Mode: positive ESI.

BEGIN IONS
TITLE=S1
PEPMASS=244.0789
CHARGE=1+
244.0789 999 C8H15NNaO6+ (precursor)
227.1022 8
227.0719 16
226.0686 163 C8H13NNaO5+
209.0918 5
203.0532 31 C6H12NaO6+
198.1234 6
180.1131 8
161.0292 7
153.1022 17
148.0367 10
143.0313 21 C4H8NaO4+
143.0188 12
124.0367 20 C4H7NNaO2+
116.0705 11 C5H10NO2+
112.0505 17
86.0600 7 C4H8NO+
84.0809 35 C5H10N+
73.0285 9 C3H5O2+
72.0811 10 C4H10N+
70.0654 23 C4H8N+
END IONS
[M+Na]+ of C8H15NO6; a weak lead is N-acetylglucosamine, CC(=O)NC1C(O)OC(CO)C(O)C1O or something close to it. Class: Organooxygen compounds. Estimated probability 0.54. Retention 0.3 min.
Structure candidates for C8H15NO6 [M+Na]+, most likely first: N-acetylglucosamine, CC(=O)NC1C(O)OC(CO)C(O)C1O (0.35); N-Acetyl-D-Mannosamine, CC(=O)NC(C=O)C(O)C(O)C(O)CO (0.12); something else (0.53)

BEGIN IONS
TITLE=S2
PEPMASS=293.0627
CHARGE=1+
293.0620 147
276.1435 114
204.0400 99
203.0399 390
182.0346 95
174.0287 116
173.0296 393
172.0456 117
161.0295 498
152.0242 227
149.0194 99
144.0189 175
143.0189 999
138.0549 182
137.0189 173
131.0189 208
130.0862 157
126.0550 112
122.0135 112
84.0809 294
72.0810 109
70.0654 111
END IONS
Fragments with one fitting formula: 130.0862 C6H12NO2+, 126.0550 C6H8NO2+, 84.0809 C5H10N+, 72.0810 C4H10N+, 70.0654 C4H8N+. Possible markers: 84.0809 (lysine or pipecolate immonium). No formula scored well. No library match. Retention 0.3 min.

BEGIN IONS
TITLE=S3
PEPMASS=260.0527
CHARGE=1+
260.0527 999 C8H15KNO6+ (precursor)
243.1341 20
242.1026 22
219.0355 36
185.0394 24
169.0972 24
168.0631 25
147.1127 24
147.0136 20
144.1016 31
143.0186 41
137.0457 22
130.0865 40 C6H12NO2+
129.1022 30
116.0707 20 C5H10NO2+
114.0661 52
103.1233 32
86.0965 85 C5H12N+
84.0809 122 C5H10N+
73.0287 44 C3H5O2+
72.0810 40 C4H10N+
70.0654 36 C4H8N+
END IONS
[M+K]+ of C8H15NO6; a weak lead is N-acetylglucosamine, CC(=O)NC1C(O)OC(CO)C(O)C1O or something close to it. This ion alone may not settle the call. Estimated probability 0.67. Retention 0.3 min.

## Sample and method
Sample origin: Mus musculus
Mass spectrometer: Q Exactive
Preparation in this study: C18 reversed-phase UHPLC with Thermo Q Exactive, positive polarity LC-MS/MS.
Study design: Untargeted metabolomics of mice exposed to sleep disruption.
This injection: strain: C57BL/6N; treatment: sleep disruption (group not specified); method: C18 reversed-phase UHPLC, positive mode, Q Exactive
Project: ONR MouseStudy
Accession: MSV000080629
